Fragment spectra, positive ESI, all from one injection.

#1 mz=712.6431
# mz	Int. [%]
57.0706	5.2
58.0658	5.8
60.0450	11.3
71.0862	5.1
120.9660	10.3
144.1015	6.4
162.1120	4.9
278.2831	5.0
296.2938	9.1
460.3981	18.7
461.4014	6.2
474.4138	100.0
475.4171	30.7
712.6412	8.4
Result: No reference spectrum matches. No confident formula. Low-mass fragments fit 71.0862 C5H11+, 60.0450 C2H6NO+, 58.0658 C3H8N+, 57.0706 C4H9+. Retention time: 1159 s.

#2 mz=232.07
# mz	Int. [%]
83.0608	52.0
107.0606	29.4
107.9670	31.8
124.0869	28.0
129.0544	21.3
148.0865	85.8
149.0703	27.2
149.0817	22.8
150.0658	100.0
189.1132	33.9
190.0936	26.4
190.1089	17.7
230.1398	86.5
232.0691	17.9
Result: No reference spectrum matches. No confident formula. Low-mass fragments fit 124.0869 C6H10N3+, 107.0606 C6H7N2+, 83.0608 C4H7N2+. Retention time: 1161 s.

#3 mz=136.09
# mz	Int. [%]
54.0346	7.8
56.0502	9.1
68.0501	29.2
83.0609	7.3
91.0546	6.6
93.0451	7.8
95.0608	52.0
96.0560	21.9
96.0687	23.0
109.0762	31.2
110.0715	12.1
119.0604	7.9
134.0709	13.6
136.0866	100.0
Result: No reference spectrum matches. No confident formula. Low-mass fragments fit 91.0546 C7H7+. Retention time: 1163 s.

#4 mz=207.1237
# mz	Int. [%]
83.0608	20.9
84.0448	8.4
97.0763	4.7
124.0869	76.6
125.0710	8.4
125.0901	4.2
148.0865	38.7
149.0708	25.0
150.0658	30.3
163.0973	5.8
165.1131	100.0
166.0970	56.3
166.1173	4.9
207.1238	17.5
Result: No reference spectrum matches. No confident formula. Low-mass fragments fit 163.0973 C7H15O4+, 125.0710 C6H9N2O+, 124.0869 C6H10N3+, 84.0448 C4H6NO+, 83.0608 C4H7N2+. Retention time: 1163 s.

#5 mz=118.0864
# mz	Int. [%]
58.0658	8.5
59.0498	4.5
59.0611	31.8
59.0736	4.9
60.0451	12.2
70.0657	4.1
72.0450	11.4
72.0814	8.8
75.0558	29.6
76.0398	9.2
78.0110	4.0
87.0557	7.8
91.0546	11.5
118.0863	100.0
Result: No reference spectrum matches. No confident formula. Low-mass fragments fit 87.0557 C3H7N2O+, 76.0398 C2H6NO2+, 75.0558 C2H7N2O+, 72.0814 C4H10N+, 72.0450 C3H6NO+, 70.0657 C4H8N+, 60.0451 C2H6NO+, 59.0611 C2H7N2+, 59.0498 C3H7O+, 58.0658 C3H8N+. Retention time: 1161 s.

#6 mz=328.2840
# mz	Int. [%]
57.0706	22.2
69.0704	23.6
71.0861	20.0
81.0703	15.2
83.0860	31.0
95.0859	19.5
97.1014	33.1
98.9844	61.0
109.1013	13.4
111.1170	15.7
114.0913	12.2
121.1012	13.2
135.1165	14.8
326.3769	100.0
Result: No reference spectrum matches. No confident formula. Low-mass fragments fit 121.1012 C9H13+, 114.0913 C6H12NO+, 111.1170 C8H15+, 109.1013 C8H13+, 97.1014 C7H13+, 95.0859 C7H11+, 83.0860 C6H11+, 81.0703 C6H9+, 71.0861 C5H11+, 69.0704 C5H9+, 57.0706 C4H9+. Retention time: 1161 s.

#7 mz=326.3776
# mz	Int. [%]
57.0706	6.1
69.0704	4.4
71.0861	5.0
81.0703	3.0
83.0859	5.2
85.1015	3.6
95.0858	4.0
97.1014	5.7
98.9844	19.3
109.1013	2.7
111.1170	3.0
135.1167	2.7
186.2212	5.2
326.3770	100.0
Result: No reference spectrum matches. No confident formula. Low-mass fragments fit 111.1170 C8H15+, 109.1013 C8H13+, 97.1014 C7H13+, 95.0858 C7H11+, 85.1015 C6H13+, 83.0859 C6H11+, 81.0703 C6H9+, 71.0861 C5H11+, 69.0704 C5H9+, 57.0706 C4H9+. Retention time: 1159 s.

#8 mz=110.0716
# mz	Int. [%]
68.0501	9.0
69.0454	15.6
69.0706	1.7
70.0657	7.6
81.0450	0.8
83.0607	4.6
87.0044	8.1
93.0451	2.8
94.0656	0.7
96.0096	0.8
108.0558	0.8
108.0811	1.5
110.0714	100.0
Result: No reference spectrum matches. No confident formula. Low-mass fragments fit 108.0558 C5H6N3+, 93.0451 C5H5N2+, 83.0607 C4H7N2+, 81.0450 C4H5N2+, 69.0706 C5H9+, 69.0454 C3H5N2+, 68.0501 C4H6N+. Retention time: 1160 s.

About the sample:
Organism or sample type: Nostoc punctiforme
Instrument: Q Exactive
Preparation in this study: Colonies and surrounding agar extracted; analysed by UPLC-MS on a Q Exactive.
Genotype: pks2 knockout
Medium: BG110 agar (no nitrogen)
Extract: colony and surrounding agar
Strain: ATCC 29133 (PCC 73102)
Study: Nostoc punctiforme ATCC 29133
